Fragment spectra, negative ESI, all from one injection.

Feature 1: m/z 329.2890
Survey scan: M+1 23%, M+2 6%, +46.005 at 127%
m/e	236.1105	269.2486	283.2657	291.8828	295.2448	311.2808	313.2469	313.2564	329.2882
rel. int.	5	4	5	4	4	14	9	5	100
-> Best ion formula, uncertain: C20H41OS-. A better scan would help confirm this. Eluted at 9.7 min.

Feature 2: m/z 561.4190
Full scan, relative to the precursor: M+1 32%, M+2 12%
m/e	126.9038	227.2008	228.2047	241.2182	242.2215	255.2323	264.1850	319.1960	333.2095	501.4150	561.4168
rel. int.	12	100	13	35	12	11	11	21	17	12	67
ann	-	C14H27O2-	-	C15H29O2-	-	C16H31O2-	-	C16H31O4S-	C17H33O4S-	C29H57O6- (loss of C2H4S)	C31H61O6S- precursor
-> Best ion formula, uncertain: C31H61O6S-. Eluted at 9.7 min.

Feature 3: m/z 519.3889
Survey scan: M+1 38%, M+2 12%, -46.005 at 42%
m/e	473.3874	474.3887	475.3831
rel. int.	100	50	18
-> Ion formula C28H55O8-; adduct and structure open. A better scan would help confirm this. Eluted at 9.7 min.

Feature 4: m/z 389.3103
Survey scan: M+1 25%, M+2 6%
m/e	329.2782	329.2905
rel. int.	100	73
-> Best ion formula, uncertain: C22H45O3S-. Another ion of the same compound would help confirm this. Some main peaks are unassigned, so the spectrum may be mixed. Eluted at 9.7 min.

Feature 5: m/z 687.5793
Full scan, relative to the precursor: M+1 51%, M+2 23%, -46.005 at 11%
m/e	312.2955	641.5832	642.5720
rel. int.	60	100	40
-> Likely inorganic or metal-containing ion. Eluted at 9.7 min.

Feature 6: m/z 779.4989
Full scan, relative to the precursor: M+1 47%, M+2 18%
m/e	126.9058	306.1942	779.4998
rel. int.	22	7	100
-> Best ion formula, uncertain: C40H75O12S-. A better scan would help confirm this. Eluted at 9.8 min.

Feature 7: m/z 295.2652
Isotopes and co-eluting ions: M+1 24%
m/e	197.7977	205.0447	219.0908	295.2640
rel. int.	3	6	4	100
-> Best ion formula, uncertain: C19H35O2-. Eluted at 9.8 min.

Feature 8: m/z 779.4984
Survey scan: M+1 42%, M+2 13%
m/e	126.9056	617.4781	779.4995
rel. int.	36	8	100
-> Best ion formula, uncertain: C40H75O12S-. A better scan would help confirm this. Eluted at 9.8 min.

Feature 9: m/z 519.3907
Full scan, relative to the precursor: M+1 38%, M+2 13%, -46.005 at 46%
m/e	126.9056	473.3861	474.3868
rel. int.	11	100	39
ann	-	C27H53O6- (loss of CH2O2)	-
-> Best ion formula, uncertain: C28H55O8-. Eluted at 9.8 min.

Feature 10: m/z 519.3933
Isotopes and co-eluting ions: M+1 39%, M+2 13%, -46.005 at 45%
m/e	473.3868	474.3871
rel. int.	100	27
ann	C27H53O6- (loss of CH2O2)	-
-> Best ion formula, uncertain: C28H55O8-. Eluted at 9.8 min.

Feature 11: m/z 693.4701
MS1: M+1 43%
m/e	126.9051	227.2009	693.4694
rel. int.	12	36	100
ann	-	C14H27O2-	C36H70O10P- precursor
-> Likely formula C36H71O10P ([M-H]-, ion C36H70O10P-). Eluted at 9.9 min.
Ranked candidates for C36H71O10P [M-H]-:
CCCCCCCCCCCCCC(=O)OCC(COP(=O)(O)OCC(O)C(C)(C)O)OC(=O)CCCCCCCCCCCCC: 0.13
other: 0.87

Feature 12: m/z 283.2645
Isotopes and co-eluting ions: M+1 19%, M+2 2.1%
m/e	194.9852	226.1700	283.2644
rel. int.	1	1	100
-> Ion formula C18H35O2-; adduct and structure open. A better scan would help confirm this. Eluted at 9.9 min.

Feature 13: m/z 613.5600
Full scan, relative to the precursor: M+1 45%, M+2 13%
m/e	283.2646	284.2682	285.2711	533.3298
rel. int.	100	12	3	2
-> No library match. Ranked ion formulas (unconfirmed): C38H77O3S- (score 0.08, explains 52%). Eluted at 9.9 min.

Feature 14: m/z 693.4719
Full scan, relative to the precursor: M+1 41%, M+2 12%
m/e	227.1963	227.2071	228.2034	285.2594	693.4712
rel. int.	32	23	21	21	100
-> Best ion formula, uncertain: C36H70O10P-. Eluted at 9.9 min.

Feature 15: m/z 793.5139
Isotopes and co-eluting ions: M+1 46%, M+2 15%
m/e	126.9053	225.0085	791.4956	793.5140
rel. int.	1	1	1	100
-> Best ion formula, uncertain: C41H77O12S-. A better scan would help confirm this. Eluted at 10.0 min.

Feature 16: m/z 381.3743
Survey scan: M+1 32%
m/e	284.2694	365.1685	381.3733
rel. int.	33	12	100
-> Best ion formula, uncertain: C25H49O2-. A better scan would help confirm this. Eluted at 10.0 min.

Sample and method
Source: Asparagopsis taxiformis
MS platform: Bruker timsTOF
Study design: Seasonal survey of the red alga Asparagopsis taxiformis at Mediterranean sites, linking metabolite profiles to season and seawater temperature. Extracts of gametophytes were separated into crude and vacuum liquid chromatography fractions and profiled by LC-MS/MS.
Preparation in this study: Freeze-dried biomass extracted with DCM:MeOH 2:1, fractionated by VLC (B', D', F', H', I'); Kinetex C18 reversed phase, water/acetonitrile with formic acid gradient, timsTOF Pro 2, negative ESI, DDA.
Time: Fall
Material: gametophyte thalli
Extract: crude extract
Sampling year: 2022
Title: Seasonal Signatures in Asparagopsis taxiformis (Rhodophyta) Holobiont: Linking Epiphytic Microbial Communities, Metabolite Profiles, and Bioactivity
